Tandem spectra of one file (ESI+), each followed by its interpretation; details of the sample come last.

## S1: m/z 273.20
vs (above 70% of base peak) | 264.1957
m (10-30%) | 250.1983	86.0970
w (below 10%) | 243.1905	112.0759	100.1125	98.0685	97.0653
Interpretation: Fragments with one fitting formula: 100.1125 C6H14N+, 86.0970 C5H12N+. It comes off at 268 s.

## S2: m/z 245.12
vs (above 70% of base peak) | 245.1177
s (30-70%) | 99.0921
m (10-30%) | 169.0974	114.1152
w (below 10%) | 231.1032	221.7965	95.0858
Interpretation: Fragments with one fitting formula: 169.0974 C8H13N2O2+, 95.0858 C7H11+. It comes off at 269 s.

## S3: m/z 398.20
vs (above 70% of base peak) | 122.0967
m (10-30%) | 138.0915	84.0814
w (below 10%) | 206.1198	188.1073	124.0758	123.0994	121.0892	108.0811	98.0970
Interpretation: Fragments with one fitting formula: 138.0915 C8H12NO+, 122.0967 C8H12N+, 84.0814 C5H10N+. It comes off at 279 s.

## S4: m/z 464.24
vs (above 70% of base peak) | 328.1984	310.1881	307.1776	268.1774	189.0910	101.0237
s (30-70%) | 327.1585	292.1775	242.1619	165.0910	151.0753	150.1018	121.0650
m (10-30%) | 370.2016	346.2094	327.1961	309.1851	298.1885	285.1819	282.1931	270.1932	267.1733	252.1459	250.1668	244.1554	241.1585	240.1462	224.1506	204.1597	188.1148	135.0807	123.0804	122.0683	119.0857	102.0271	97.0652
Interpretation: Fragments with one fitting formula: 135.0807 C9H11O+, 123.0804 C8H11O+, 121.0650 C8H9O+, 119.0857 C9H11+, 101.0237 C4H5O3+, 97.0652 C6H9O+. It comes off at 281 s.

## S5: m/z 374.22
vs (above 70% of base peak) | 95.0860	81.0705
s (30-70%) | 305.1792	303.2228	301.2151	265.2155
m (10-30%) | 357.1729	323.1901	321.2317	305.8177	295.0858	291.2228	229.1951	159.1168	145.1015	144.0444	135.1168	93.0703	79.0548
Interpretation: Fragments with one fitting formula: 159.1168 C12H15+, 145.1015 C11H13+, 135.1168 C10H15+, 95.0860 C7H11+, 93.0703 C7H9+, 81.0705 C6H9+, 79.0548 C6H7+. It comes off at 296 s.

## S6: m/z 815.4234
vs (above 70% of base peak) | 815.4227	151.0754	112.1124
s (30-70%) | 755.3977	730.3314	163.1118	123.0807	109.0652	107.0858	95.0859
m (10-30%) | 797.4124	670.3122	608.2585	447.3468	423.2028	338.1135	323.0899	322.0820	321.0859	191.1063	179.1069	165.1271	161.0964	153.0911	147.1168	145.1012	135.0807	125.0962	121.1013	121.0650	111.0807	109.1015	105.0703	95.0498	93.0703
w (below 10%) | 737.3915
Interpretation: Fragments with one fitting formula: 163.1118 C11H15O+, 147.1168 C11H15+, 145.1012 C11H13+, 135.0807 C9H11O+, 125.0962 C8H13O+, 123.0807 C8H11O+, 121.1013 C9H13+, 121.0650 C8H9O+, 112.1124 C7H14N+, 111.0807 C7H11O+, 109.1015 C8H13+, 109.0652 C7H9O+, 107.0858 C8H11+, 105.0703 C8H9+, 95.0859 C7H11+, 95.0498 C6H7O+, 93.0703 C7H9+. It comes off at 316 s.

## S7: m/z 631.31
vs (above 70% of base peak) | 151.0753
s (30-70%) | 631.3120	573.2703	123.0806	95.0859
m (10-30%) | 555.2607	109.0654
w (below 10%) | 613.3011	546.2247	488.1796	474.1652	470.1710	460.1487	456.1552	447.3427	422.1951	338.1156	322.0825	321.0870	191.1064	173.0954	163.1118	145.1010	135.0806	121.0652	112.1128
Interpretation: Fragments with one fitting formula: 163.1118 C11H15O+, 145.1010 C11H13+, 123.0806 C8H11O+, 109.0654 C7H9O+, 95.0859 C7H11+. It comes off at 316 s.

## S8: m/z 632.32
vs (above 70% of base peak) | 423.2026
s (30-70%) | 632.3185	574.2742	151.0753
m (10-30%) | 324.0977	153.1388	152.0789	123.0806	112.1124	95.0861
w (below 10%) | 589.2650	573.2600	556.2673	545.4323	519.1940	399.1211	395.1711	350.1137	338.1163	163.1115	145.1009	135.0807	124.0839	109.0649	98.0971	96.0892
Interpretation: Fragments with one fitting formula: 163.1115 C11H15O+, 153.1388 C9H17N2+, 145.1009 C11H13+, 123.0806 C8H11O+, 112.1124 C7H14N+, 95.0861 C7H11+. It comes off at 317 s.

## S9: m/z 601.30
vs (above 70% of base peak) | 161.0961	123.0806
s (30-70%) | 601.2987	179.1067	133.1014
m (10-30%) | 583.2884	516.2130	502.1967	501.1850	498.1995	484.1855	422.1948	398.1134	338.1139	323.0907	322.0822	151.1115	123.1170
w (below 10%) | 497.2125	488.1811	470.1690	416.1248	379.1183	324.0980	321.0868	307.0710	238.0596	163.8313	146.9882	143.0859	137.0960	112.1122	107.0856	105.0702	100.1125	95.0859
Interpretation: Fragments with one fitting formula: 151.1115 C10H15O+, 137.0960 C9H13O+, 133.1014 C10H13+, 123.1170 C9H15+, 123.0806 C8H11O+, 112.1122 C7H14N+, 105.0702 C8H9+, 95.0859 C7H11+. It comes off at 317 s.

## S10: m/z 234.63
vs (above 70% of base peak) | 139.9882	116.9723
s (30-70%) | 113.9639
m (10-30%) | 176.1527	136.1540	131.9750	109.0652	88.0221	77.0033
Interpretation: Likely inorganic or metal-containing ion. It comes off at 319 s.

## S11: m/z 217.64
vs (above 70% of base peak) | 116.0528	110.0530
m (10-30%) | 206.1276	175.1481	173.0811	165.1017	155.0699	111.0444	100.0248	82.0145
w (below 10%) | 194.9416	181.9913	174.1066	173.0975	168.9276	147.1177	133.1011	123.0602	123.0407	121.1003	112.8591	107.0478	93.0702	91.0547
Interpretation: No confident match or formula. It comes off at 319 s.

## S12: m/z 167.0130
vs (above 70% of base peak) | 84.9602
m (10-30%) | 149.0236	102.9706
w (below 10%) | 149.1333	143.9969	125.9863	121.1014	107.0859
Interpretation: No confident match or formula. It comes off at 321 s.

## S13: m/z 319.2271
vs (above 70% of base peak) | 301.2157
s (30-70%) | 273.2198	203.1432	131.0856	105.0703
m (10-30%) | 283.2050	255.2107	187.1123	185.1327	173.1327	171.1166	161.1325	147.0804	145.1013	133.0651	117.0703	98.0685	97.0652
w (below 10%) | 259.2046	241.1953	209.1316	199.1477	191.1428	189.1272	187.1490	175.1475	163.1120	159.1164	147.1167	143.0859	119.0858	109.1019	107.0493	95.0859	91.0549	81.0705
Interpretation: Fragments with one fitting formula: 173.1327 C13H17+, 171.1166 C13H15+, 163.1120 C11H15O+, 161.1325 C12H17+, 159.1164 C12H15+, 147.1167 C11H15+, 145.1013 C11H13+, 143.0859 C11H11+, 131.0856 C10H11+, 119.0858 C9H11+, 117.0703 C9H9+, 109.1019 C8H13+, 107.0493 C7H7O+, 105.0703 C8H9+, 97.0652 C6H9O+, 95.0859 C7H11+, 91.0549 C7H7+, 81.0705 C6H9+. It comes off at 332 s.

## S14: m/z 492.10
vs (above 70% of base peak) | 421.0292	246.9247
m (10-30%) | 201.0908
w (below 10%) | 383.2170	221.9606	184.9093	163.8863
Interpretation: No annotation. It comes off at 342 s.

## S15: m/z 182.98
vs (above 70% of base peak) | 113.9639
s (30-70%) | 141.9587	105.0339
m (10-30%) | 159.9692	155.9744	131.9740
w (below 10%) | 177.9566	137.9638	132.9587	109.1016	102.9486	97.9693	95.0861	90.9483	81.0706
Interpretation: Likely inorganic or metal-containing ion. It comes off at 344 s.

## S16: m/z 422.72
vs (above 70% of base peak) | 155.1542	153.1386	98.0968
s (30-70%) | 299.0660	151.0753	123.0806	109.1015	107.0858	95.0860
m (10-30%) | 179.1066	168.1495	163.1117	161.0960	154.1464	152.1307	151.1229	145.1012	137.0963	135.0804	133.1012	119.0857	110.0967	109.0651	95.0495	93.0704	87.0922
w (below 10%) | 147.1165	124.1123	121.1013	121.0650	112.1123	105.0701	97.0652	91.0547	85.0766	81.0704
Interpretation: Fragments with one fitting formula: 168.1495 C9H18N3+, 163.1117 C11H15O+, 155.1542 C9H19N2+, 153.1386 C9H17N2+, 151.1229 C9H15N2+, 147.1165 C11H15+, 145.1012 C11H13+, 137.0963 C9H13O+, 135.0804 C9H11O+, 133.1012 C10H13+, 124.1123 C8H14N+, 123.0806 C8H11O+, 121.1013 C9H13+, 121.0650 C8H9O+, 119.0857 C9H11+, 112.1123 C7H14N+, 110.0967 C7H12N+, 109.1015 C8H13+, 109.0651 C7H9O+, 107.0858 C8H11+, 105.0701 C8H9+, 98.0968 C6H12N+, 97.0652 C6H9O+, 95.0860 C7H11+, 95.0495 C6H7O+, 93.0704 C7H9+, 91.0547 C7H7+, 87.0922 C4H11N2+, 85.0766 C4H9N2+, 81.0704 C6H9+. It comes off at 354 s.

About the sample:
MS platform: Q Exactive
Sample metadata: dose: 1 uM; material: mixture of 137 standard compounds; run type: standard; method: Q Exactive
Title: 137 Standarts QE No Background
Accession: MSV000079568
